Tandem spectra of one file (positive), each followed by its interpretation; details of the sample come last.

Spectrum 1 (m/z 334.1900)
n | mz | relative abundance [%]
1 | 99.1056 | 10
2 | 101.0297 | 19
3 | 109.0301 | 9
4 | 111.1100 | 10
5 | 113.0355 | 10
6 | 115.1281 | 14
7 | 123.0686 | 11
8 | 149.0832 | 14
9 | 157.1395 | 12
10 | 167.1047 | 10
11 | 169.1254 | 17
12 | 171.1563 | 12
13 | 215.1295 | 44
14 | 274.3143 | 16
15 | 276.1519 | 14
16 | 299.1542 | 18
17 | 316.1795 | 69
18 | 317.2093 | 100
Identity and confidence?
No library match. No confident formula. Mass differences fit H2O to 316.1795, H2O + NH3 to 299.1542. Observed at 24.1 min.

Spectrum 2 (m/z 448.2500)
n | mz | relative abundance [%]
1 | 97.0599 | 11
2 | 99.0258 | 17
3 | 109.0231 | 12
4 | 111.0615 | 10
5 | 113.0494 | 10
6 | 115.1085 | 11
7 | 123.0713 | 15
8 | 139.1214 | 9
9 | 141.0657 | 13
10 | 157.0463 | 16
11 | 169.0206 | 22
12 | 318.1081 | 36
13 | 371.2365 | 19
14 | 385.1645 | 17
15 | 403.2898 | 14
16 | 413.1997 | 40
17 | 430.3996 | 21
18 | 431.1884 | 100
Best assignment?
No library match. No confident formula. Low-mass fragments fit 141.0657 C6H9N2O2+. Observed at 0.1 min.

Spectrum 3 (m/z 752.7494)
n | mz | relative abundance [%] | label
1 | 95.0857 | 3 | 
2 | 292.3009 | 7 | C20H38N+
3 | 293.2852 | 3 | 
4 | 310.3116 | 12 | C20H40NO+
5 | 320.3323 | 23 | C22H42N+
6 | 321.3161 | 8 | C22H41O+
7 | 328.3220 | 11 | C20H42NO2+
8 | 338.3431 | 34 | C22H44NO+
9 | 346.3326 | 4 | C20H44NO3+
10 | 348.3631 | 4 | C24H46N+
11 | 356.3534 | 34 | C22H46NO2+
12 | 366.3741 | 6 | C24H48NO+
13 | 374.3637 | 11 | C22H48NO3+
14 | 384.3850 | 6 | C24H50NO2+
15 | 396.4210 | 10 | C26H54NO+
16 | 424.4530 | 4 | 
17 | 716.7299 | 22 | C48H94NO2+
18 | 734.7404 | 100 | C48H96NO3+
Annotation?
Tentatively the lipid Cer 48:0;O3 (C48H97NO4, [M+H]+). Estimated probability 0.60. Observed at 26.9 min.

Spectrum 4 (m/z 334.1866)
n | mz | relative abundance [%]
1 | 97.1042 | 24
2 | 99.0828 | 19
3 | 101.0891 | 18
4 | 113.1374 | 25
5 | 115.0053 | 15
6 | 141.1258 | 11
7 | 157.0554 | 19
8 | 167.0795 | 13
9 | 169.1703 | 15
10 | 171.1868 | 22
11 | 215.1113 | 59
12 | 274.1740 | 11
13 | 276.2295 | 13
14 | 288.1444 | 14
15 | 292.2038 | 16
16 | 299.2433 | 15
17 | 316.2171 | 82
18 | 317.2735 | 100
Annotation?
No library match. No confident formula. Mass differences fit C2H6O to 288.1444. Low-mass fragments fit 169.1703 C10H21N2+. Observed at 22.5 min.

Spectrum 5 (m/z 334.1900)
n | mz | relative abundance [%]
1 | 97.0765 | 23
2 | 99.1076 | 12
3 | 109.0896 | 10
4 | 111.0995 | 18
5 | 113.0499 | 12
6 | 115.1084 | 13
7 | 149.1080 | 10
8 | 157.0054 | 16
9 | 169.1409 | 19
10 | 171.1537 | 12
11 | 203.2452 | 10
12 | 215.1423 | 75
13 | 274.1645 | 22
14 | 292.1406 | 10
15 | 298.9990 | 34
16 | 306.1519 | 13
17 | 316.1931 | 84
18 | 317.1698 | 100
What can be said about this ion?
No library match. No confident formula. Low-mass fragments fit 97.0765 C5H9N2+. Observed at 25.3 min.

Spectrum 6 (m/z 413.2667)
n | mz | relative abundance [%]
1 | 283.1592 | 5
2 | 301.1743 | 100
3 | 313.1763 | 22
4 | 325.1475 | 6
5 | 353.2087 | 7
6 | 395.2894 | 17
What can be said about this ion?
Tentative composition C24H38NaO4+. This scan alone may not settle the call. Observed at 24.0 min.

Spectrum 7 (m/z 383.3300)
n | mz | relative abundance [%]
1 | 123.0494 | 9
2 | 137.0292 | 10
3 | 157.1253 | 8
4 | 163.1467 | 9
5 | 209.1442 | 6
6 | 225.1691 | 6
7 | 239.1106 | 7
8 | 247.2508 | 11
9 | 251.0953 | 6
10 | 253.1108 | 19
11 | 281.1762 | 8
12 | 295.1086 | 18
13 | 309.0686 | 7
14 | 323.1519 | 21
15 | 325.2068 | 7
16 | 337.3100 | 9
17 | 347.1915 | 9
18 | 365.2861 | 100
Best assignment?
Tentative composition C27H43O+. This scan alone may not settle the call. Observed at 9.1 min.

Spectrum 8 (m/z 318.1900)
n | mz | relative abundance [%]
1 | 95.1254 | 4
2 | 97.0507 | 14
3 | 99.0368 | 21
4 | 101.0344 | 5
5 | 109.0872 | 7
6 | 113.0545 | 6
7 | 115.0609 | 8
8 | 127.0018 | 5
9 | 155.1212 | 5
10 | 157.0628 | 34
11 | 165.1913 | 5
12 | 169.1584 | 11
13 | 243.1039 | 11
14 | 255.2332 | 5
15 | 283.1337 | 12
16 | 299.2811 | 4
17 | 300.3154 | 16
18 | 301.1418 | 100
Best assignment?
The ion is C15H28NO6+. This scan alone may not settle the call. Some main peaks are unassigned, so the spectrum may be mixed. Observed at 19.8 min.

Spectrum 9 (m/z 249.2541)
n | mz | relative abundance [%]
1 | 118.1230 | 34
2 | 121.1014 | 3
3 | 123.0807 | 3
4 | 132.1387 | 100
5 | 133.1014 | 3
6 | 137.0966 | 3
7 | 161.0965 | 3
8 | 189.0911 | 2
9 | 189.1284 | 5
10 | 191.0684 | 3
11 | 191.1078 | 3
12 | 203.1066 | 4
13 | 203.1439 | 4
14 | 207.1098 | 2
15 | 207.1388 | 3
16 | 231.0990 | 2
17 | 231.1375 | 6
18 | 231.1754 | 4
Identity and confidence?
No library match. No confident formula. Low-mass fragments fit 132.1387 C7H18NO+, 118.1230 C6H16NO+. Observed at 23.4 min.

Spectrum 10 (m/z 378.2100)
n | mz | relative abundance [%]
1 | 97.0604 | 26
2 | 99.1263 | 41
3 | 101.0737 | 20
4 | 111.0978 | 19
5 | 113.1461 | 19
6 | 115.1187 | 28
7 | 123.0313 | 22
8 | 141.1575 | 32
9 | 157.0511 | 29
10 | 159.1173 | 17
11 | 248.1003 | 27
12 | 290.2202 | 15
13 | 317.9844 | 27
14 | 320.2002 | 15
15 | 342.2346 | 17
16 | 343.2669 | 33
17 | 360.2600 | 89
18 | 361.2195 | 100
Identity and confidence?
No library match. No confident formula. Mass differences fit HCl to 342.2346. Low-mass fragments fit 159.1173 C12H15+. Observed at 18.7 min.

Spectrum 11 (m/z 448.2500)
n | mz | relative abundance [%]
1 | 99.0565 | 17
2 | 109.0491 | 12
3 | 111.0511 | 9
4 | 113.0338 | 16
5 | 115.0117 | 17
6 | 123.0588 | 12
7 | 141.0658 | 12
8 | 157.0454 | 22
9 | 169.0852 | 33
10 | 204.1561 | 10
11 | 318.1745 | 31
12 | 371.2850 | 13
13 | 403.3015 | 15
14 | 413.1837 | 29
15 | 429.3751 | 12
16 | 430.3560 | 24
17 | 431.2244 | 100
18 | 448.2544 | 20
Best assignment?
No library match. No confident formula. Mass differences fit NH3 to 431.2244. Low-mass fragments fit 141.0658 C6H9N2O2+, 113.0338 C4H5N2O2+, 109.0491 C3H9O4+. Observed at 4.7 min.

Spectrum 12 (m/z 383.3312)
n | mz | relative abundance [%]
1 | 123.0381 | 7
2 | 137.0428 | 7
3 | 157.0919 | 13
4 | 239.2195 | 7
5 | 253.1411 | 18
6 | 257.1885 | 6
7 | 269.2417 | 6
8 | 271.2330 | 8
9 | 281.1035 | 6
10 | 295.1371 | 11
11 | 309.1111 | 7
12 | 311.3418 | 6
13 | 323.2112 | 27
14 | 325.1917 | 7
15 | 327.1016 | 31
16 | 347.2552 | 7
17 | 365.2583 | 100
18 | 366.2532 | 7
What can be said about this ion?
Tentative composition C27H43O+. This scan alone may not settle the call. Observed at 26.4 min.

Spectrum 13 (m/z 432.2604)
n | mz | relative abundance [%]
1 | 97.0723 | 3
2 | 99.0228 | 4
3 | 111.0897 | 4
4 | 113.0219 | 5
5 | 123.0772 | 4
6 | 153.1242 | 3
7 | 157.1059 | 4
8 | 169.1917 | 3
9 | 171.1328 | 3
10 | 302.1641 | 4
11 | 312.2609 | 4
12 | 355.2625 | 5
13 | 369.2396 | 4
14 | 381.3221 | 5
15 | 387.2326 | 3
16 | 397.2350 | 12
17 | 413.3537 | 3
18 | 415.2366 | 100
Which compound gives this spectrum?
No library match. No confident formula. Observed at 6.4 min.

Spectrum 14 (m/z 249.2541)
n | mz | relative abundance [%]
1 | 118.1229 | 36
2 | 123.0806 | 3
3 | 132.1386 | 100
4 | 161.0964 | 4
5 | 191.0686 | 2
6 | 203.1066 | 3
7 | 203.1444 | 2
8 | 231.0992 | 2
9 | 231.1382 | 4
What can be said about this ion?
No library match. No confident formula. Low-mass fragments fit 132.1386 C7H18NO+, 118.1229 C6H16NO+. Observed at 26.1 min.

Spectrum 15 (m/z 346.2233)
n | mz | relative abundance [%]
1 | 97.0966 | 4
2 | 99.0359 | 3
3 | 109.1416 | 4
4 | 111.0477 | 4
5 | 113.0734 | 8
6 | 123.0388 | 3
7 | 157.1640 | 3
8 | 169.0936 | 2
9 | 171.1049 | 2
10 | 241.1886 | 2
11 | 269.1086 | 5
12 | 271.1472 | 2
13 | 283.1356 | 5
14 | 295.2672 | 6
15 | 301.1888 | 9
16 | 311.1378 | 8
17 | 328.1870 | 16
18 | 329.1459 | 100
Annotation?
The ion is C17H32NO6+. This scan alone may not settle the call. Some main peaks are unassigned, so the spectrum may be mixed. Observed at 2.4 min.

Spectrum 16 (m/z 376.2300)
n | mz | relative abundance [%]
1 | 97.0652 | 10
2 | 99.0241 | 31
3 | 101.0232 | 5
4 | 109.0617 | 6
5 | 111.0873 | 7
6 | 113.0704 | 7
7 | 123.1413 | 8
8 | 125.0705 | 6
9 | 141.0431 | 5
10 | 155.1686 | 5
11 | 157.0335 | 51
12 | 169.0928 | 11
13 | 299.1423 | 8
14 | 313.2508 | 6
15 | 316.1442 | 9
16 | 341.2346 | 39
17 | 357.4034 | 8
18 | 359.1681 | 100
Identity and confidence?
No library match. No confident formula. Low-mass fragments fit 113.0704 C5H9N2O+, 97.0652 C6H9O+. Observed at 9.4 min.

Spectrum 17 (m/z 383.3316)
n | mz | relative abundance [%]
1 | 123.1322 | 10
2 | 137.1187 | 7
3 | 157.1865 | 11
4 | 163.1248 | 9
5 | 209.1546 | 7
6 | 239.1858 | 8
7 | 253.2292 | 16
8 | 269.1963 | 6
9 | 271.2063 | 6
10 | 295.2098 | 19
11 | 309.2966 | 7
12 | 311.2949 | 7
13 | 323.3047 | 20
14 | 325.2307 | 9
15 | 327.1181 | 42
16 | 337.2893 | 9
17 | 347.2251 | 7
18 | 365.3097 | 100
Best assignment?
Tentative composition C27H43O+. This scan alone may not settle the call. Observed at 23.9 min.

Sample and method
Acquired on: LTQ Velos ETD
Run type: blank
Method: LC-MS/MS lipidomics, positive mode
Project: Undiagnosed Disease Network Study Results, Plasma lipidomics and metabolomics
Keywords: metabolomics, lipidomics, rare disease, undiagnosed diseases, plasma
